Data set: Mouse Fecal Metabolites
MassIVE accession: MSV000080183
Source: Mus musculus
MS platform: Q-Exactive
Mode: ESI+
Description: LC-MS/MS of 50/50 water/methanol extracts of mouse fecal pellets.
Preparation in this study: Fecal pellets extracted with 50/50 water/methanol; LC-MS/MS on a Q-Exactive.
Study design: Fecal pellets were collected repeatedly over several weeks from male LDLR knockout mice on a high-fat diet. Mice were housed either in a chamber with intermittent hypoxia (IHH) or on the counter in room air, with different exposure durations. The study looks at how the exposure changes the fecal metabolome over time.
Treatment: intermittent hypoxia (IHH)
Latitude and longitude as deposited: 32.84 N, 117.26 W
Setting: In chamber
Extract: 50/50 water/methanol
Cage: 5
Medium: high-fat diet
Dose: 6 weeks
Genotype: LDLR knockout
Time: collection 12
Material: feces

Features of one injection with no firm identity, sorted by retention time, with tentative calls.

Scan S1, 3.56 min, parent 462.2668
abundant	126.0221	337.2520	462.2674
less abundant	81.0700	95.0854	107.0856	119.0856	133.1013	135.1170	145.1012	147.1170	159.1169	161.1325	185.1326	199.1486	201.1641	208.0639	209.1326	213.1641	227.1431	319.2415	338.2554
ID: Ion formula probably C26H40NO4S+. Confidence 0.64.
Peak formulas, by exact mass: 462.2674 = C26H40NO4S+ (precursor); 337.2520 = C24H33O+ (loss of C2H7NO3S); 319.2415 = C24H31+ (loss of C2H9NO4S); 227.1431 = C16H19O+; 213.1641 = C16H21+; 209.1326 = C16H17+; 208.0639 = C7H14NO4S+; 201.1641 = C15H21+; 199.1486 = C15H19+; 185.1326 = C14H17+; 161.1325 = C12H17+; 159.1169 = C12H15+; 147.1170 = C11H15+; 145.1012 = C11H13+; 135.1170 = C10H15+; 133.1013 = C10H13+; 126.0221 = C2H8NO3S+; 119.0856 = C9H11+; 107.0856 = C8H11+; 95.0854 = C7H11+; 81.0700 = C6H9+

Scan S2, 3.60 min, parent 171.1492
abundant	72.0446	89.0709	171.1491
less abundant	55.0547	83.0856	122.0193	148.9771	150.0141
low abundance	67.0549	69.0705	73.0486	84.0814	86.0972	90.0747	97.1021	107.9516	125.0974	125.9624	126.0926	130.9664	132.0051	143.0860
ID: [M+H]+ of C9H18N2O; best candidate, uncertain: 3-Cyclohexyl-1,1-dimethylurea, CN(C)C(=O)NC1CCCCC1. Confidence 0.62.
Ranked candidates for C9H18N2O [M+H]+: 3-Cyclohexyl-1,1-dimethylurea, CN(C)C(=O)NC1CCCCC1 62%; not listed 38%
Peak formulas, by exact mass: 171.1491 = C9H19N2O+ (precursor); 125.0974 = C8H13O+ (loss of CH6N2); 97.1021 = C7H13+ (loss of C2H6N2O); 89.0709 = C3H9N2O+ (loss of C6H10); 83.0856 = C6H11+ (loss of C3H8N2O); 72.0446 = C3H6NO+ (loss of C6H13N); 67.0549 = C5H7+ (loss of C4H12N2O); 55.0547 = C4H7+ (loss of C5H12N2O)

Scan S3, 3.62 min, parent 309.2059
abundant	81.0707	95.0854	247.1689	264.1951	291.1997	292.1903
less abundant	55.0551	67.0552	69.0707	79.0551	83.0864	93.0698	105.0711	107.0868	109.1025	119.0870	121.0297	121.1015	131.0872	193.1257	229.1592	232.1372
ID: The ion is C18H29O4+.

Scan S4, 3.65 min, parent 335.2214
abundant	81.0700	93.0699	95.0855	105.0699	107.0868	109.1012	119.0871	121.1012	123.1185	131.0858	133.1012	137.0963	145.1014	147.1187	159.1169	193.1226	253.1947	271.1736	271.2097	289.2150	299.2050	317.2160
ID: Losses from the precursor: CH2O2 to 289.2150. Small ions: 159.1169 C12H15+, 145.1014 C11H13+, 133.1012 C10H13+, 131.0858 C10H11+, 121.1012 C9H13+, 109.1012 C8H13+, 107.0868 C8H11+, 105.0699 C8H9+, 95.0855 C7H11+, 93.0699 C7H9+, 81.0700 C6H9+.

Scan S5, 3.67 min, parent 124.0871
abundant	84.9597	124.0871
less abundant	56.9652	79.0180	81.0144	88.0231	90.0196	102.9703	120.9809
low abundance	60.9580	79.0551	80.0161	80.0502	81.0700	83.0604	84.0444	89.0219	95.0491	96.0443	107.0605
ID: Ion formula probably C6H10N3+. The call may need more than this one scan. Some main peaks are unassigned, so the spectrum may be mixed.

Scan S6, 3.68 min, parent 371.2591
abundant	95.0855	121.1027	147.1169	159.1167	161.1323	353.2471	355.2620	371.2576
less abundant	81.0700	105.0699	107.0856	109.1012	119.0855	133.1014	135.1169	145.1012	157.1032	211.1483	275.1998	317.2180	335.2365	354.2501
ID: Ion formula probably C20H36NO5+. The selected precursor is its M+1 isotope peak. Confidence 0.85.

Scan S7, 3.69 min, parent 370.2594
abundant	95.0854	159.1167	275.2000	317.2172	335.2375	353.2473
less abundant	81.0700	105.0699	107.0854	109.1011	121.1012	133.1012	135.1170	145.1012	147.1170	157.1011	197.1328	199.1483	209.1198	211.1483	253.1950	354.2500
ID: C20H36NO5+; most likely C20H32O5 as [M+NH4]+. No structure assigned. Confidence 0.97.
Peak formulas, by exact mass: 275.2000 = C18H27O2+ (loss of C2H9NO3); 253.1950 = C19H25+ (loss of CH11NO5); 199.1483 = C15H19+ (loss of C5H17NO5); 197.1328 = C15H17+ (loss of C5H19NO5); 159.1167 = C12H15+; 157.1011 = C12H13+; 147.1170 = C11H15+; 145.1012 = C11H13+; 135.1170 = C10H15+; 133.1012 = C10H13+; 121.1012 = C9H13+; 109.1011 = C8H13+; 107.0854 = C8H11+; 105.0699 = C8H9+; 95.0854 = C7H11+; 81.0700 = C6H9+

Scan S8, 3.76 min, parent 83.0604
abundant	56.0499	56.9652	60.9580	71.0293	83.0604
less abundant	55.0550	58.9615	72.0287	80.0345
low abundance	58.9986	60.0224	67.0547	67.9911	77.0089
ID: The ion is C4H7N2+. This scan alone may not settle the call.
